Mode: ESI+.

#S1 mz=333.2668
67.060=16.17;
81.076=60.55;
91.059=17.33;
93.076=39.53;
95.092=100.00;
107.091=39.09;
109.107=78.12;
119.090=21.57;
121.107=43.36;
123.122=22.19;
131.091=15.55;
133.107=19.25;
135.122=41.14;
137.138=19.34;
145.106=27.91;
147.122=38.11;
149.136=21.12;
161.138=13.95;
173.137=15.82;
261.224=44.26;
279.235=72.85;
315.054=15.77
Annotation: Ion C18H37O5+, likely [M+H]+ of C18H36O5; structure open. Much of the strong signal is not assigned to this ion. RT 4.9 min.

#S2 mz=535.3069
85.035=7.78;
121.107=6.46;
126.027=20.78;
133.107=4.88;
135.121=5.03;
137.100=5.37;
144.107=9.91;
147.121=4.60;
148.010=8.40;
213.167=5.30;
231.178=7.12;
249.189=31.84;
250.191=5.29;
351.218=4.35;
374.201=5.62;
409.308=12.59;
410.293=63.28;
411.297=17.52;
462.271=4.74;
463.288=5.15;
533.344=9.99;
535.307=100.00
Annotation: Ion formula probably C25H47N2O8S+. Confidence 0.64. RT 4.6 min.
Assigned peaks: m/z 147.121 C8H19S+ | m/z 231.178 C13H27OS+ | m/z 249.189 C13H29O2S+ | m/z 351.218 C20H31O5+ loss of C5H16N2O3S | m/z 374.201 C18H32NO5S+ loss of C7H15NO3 | m/z 463.288 C22H43N2O6S+ loss of C3H4O2 | m/z 535.307 C25H47N2O8S+ (precursor)
Structure candidates for C25H46N2O8S [M+H]+, most likely first: 0.22 C[N+](C)(C)CC(CC(=O)[O-])OC(=O)CCCCCCCC=CCCCCCC(=O)NCCS(=O)(=O)O (in silico) | 0.78 not listed

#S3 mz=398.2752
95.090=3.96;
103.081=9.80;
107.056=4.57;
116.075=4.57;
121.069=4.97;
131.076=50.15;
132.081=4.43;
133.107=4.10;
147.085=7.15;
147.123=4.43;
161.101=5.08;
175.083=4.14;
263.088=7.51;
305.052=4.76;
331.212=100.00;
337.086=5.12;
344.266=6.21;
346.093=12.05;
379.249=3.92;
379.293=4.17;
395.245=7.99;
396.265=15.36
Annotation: Ion C18H40NO8+, likely [M+NH4]+ of C18H36O8; structure open. This ion alone may not settle the call. Confidence 0.78. RT 4.4 min.
Assigned peaks: m/z 331.212 C17H31O6+ loss of CH9NO2

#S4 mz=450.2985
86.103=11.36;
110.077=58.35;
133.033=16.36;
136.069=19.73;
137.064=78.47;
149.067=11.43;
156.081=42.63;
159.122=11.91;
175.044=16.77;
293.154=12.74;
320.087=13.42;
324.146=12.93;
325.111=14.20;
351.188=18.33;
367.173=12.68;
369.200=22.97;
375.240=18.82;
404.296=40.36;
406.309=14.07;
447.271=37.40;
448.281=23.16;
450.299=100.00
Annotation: Ion formula probably C24H40N3O5+. A better scan would help confirm this. RT 4.5 min.

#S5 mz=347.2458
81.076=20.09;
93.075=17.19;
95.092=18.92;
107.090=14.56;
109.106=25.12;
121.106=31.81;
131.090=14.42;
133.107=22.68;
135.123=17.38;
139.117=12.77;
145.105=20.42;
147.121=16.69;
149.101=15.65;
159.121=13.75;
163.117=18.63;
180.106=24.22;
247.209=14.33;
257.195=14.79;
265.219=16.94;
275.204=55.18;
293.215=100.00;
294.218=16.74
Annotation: Ion C18H35O6+, likely [M+H]+ of C18H34O6; structure open. RT 4.8 min.

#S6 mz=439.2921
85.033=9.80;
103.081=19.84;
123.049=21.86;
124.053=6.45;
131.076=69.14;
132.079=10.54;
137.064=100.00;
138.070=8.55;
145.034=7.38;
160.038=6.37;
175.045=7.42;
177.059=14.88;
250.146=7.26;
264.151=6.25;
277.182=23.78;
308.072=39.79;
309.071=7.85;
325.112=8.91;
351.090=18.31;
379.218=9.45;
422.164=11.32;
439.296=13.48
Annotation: Ion formula probably C21H43O9+. This ion alone may not settle the call. Much of the strong signal is not assigned to this ion. RT 4.8 min.

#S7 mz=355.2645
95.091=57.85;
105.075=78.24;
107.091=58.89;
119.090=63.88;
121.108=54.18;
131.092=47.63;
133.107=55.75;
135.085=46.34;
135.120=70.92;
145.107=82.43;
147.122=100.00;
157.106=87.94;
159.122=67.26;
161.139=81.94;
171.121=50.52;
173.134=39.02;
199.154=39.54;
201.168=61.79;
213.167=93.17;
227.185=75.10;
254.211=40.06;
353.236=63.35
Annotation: Ion formula probably C24H35O2+. RT 4.8 min.

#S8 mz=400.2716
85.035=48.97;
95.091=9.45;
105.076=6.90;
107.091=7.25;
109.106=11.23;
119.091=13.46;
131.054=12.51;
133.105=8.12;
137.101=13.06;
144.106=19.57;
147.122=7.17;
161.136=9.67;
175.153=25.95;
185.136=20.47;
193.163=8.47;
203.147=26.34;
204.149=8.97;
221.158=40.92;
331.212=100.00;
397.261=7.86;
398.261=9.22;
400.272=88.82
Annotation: Composition C21H38NO6+; not identified further. RT 4.7 min.

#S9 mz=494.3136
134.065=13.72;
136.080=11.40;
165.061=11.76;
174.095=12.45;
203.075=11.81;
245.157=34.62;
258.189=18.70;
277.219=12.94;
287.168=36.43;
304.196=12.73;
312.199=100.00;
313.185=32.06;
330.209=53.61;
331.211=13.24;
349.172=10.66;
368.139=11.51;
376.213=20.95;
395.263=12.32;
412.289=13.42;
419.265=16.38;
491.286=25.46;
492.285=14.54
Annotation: Ion formula probably C27H44NO7+. This spectrum alone may not be enough to confirm it. RT 4.7 min.

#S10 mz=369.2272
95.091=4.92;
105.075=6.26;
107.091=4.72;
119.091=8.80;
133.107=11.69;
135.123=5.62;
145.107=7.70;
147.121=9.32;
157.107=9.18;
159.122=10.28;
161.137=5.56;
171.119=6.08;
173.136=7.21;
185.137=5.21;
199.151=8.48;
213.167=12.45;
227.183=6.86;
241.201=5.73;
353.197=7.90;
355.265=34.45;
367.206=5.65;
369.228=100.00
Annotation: Composition C18H34NaO6+; not identified further. This ion alone may not settle the call. RT 4.8 min.

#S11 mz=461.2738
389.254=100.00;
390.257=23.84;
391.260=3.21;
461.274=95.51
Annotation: Ion C21H42NaO9+, likely [M+Na]+ of C21H42O9; structure open. Confidence 0.78. RT 4.8 min.
Structure candidates for C21H42O9 [M+Na]+, most likely first: 0.24 CC(O)COC(C)COC(C)COC(C)COC(C)COC(C)COCCC(=O)O | 0.11 CC(O)COC(C)COC(C)COC(C)COC(C)COC(C)COC(C)C(=O)O (in silico) | 0.65 not listed

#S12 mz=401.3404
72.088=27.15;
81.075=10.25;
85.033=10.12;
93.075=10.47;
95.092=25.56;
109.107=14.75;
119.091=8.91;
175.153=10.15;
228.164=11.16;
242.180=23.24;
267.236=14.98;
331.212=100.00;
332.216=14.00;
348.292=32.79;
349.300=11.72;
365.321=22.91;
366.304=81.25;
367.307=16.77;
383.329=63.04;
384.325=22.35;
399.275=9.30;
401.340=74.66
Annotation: Ion C22H45N2O4+, likely [M+H]+ of C22H44N2O4; structure open. RT 4.7 min.

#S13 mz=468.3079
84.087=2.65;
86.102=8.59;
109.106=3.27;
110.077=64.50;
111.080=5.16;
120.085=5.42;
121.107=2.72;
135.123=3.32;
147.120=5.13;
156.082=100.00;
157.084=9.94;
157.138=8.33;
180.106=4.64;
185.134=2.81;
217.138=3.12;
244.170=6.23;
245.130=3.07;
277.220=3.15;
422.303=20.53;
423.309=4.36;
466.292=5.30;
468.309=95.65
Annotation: Ion C24H42N3O6+, likely [M+H]+ of C24H41N3O6; structure open. A better scan would help confirm this. Confidence 0.72. RT 4.3 min.
Assigned peaks: m/z 156.082 C11H10N+ | m/z 244.170 C16H22NO+ | m/z 422.303 C23H40N3O4+ loss of CH2O2 | m/z 468.309 C24H42N3O6+ (precursor)

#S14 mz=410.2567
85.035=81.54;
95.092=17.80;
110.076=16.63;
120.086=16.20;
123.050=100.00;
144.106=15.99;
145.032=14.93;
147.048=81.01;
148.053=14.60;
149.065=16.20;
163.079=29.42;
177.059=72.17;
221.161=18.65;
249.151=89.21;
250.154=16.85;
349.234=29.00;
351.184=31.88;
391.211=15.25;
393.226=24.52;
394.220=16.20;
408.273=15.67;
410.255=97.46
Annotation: Ion formula probably C22H36NO6+. RT 4.3 min.

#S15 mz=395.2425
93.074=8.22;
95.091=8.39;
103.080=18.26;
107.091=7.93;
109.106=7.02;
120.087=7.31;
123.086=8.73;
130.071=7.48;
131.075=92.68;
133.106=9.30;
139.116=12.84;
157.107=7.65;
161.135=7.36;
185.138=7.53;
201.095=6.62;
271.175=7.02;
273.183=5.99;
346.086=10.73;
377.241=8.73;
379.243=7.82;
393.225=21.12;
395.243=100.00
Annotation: Ion formula probably C20H36NaO6+. A better scan would help confirm this. Much of the strong signal is not assigned to this ion. RT 4.5 min.

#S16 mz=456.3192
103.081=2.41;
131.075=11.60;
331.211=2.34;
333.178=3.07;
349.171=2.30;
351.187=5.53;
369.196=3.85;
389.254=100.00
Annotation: Ion C21H46NO9+, likely [M+NH4]+ of C21H42O9; structure open. A better scan would help confirm this. Confidence 0.72. RT 4.8 min.

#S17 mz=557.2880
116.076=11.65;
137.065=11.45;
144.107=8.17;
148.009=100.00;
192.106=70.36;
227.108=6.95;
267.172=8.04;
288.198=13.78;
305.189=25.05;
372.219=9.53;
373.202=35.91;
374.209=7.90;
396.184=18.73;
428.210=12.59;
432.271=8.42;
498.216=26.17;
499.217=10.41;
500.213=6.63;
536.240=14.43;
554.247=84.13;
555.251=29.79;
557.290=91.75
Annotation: Ion formula probably C25H46N2NaO8S+. This ion alone may not settle the call. Confidence 0.72. RT 4.6 min.
Assigned peaks: m/z 137.065 C5H13O2S+ | m/z 192.106 C8H18NO2S+ | m/z 396.184 C18H31NNaO5S+ loss of C7H15NO3 | m/z 498.216 C22H37NNaO8S+ loss of C3H9N | m/z 557.290 C25H46N2NaO8S+ (precursor)

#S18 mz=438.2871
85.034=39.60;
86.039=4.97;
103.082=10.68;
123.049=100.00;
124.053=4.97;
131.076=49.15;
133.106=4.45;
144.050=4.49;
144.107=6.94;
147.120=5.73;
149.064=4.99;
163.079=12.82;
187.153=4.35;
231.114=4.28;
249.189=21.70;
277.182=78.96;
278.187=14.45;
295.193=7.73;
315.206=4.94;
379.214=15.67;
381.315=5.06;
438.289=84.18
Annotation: Ion formula probably C24H40NO6+. A better scan would help confirm this. RT 4.8 min.

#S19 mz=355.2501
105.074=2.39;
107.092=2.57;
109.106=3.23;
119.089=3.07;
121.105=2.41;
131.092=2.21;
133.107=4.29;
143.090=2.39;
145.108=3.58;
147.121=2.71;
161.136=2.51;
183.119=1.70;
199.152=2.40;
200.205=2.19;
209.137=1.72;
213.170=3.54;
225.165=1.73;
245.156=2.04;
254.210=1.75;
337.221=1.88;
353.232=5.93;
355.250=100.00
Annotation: Composition C18H36NaO5+; not identified further. This ion alone may not settle the call. RT 4.8 min.

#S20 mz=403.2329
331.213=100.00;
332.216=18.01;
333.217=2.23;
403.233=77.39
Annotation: Ion C18H36NaO8+, likely [M+Na]+ of C18H36O8; structure open. Confidence 0.85. RT 4.4 min.
Structure candidates for C18H36O8 [M+Na]+, most likely first: 0.30 CC(O)COC(C)COC(C)COC(C)COC(C)COCCC(=O)O | 0.12 CCC(C)COCCOCCOCCOCCOCCOCCC(=O)O | 0.03 CC(O)COC(C)COC(C)COC(C)COC(C)COC(C)C(=O)O (in silico) | 0.55 not listed

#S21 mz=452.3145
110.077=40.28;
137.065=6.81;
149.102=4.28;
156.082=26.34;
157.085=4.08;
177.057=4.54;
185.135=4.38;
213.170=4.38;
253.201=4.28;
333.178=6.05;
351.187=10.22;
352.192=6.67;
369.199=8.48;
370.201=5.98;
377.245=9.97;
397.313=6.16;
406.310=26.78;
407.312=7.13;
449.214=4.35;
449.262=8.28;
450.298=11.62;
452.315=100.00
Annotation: Composition C24H42N3O5+; not identified further. A better scan would help confirm this. RT 4.6 min.

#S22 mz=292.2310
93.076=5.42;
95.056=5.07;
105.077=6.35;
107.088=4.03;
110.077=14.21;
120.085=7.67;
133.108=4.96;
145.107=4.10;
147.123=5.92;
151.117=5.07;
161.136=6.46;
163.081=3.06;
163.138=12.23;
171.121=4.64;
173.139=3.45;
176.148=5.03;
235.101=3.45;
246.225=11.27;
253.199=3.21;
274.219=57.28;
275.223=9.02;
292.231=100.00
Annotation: Ion C18H30NO2+, likely [M+H]+ of C18H29NO2; structure open. A better scan would help confirm this. Confidence 0.79. RT 4.5 min.
Assigned peaks: m/z 107.088 C8H11+ loss of C10H19NO2 | m/z 246.225 C17H28N+ loss of CH2O2 | m/z 274.219 C18H28NO+ loss of H2O | m/z 292.231 C18H30NO2+ (precursor)

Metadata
Organism: Mus musculus
Mass spectrometer: impact
This injection: latitude and longitude as deposited: 32.84 N, 117.26 W; treatment: uninfected control; extract: 50% methanol; infection phase: post; health: healthy; time: day 17 post-infection; material: feces; method: LC-MS C18 positive ESI, maXis Impact
Keywords: Chagas, fecal, Trypanosoma cruzi
Repository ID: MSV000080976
